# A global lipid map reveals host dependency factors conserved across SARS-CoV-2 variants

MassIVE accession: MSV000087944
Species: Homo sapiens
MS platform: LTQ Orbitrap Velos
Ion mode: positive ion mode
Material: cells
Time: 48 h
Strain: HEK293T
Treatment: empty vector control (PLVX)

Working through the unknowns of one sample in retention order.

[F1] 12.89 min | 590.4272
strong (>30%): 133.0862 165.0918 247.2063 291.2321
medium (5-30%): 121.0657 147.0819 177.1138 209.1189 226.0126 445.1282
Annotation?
[M+NH4]+ of C31H56O9; a weak lead is CCCCCCCCCc1ccc(OCCOCCOCCOCCOCCOCCOCCOCCO)cc1 or something close to it.
Peak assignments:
- 121.0657 C8H9O+
- 165.0918 C10H13O2+
- 247.2063 C17H27O+
- 291.2321 C19H31O2+
Structure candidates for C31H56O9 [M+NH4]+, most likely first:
- 0.34 CCCCCCCCCc1ccc(OCCOCCOCCOCCOCCOCCOCCOCCO)cc1
- 0.04 CCC(C)CCC(CC)c1ccc(OCCOCCOCCOCCOCCOCCOCCOCCO)cc1
- 0.04 CCCCCCC(C)(C)c1ccc(OCCOCCOCCOCCOCCOCCOCCOCCO)cc1
- 0.03 CCCCC(CCCC)c1ccc(OCCOCCOCCOCCOCCOCCOCCOCCO)cc1
- 0.55 not listed

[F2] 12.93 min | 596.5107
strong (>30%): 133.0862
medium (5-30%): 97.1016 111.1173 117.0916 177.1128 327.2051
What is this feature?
[M+NH4]+ of C32H66O8; a weak lead is CCCCCCCCCCCCCCCCCCOCCOCCOCCOCCOCCOCCOCCO or something close to it.
Peak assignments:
- 97.1016 C7H13+
- 111.1173 C8H15+
- 117.0916 C6H13O2+
Structure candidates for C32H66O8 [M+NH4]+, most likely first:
- 0.67 CCCCCCCCCCCCCCCCCCOCCOCCOCCOCCOCCOCCOCCO
- 0.33 not listed

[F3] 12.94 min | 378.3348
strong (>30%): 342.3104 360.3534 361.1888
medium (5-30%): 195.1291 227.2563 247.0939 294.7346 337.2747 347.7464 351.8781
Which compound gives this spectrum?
Ion formula probably C22H45NNaO2+. This ion alone may not settle the call. Some main peaks are unassigned, so the spectrum may be mixed.

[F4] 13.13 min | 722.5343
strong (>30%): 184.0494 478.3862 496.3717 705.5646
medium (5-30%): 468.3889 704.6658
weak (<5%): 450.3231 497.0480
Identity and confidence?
Ion formula probably C38H77NO9P+. This scan alone may not settle the call.

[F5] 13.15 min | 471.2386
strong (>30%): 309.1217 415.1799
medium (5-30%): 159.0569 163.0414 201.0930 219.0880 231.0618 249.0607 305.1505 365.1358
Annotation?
Ion formula C27H35O7+; adduct and structure open. This scan alone may not settle the call. Some main peaks are unassigned, so the spectrum may be mixed.

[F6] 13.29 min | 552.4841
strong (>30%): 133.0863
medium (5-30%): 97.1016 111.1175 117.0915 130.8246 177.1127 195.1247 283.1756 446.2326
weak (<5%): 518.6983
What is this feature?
[M+NH4]+ of C30H62O7; a weak lead is CCCCCCCCCCCCCCCCCCOCCOCCOCCOCCOCCOCCO or something close to it. Class: Organooxygen compounds.
Peak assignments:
- 97.1016 C7H13+
- 111.1175 C8H15+
- 117.0915 C6H13O2+
- 283.1756 C12H27O7+
Structure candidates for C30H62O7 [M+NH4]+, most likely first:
- 0.54 CCCCCCCCCCCCCCCCCCOCCOCCOCCOCCOCCOCCO
- 0.46 not listed

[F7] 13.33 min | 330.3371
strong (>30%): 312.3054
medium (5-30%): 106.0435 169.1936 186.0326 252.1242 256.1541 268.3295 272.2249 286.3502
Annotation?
Ion formula probably C20H44NO2+.

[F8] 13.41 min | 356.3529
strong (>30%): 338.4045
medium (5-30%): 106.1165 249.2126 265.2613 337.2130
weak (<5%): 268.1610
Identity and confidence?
Ion formula probably C22H46NO2+. Some main peaks are unassigned, so the spectrum may be mixed.
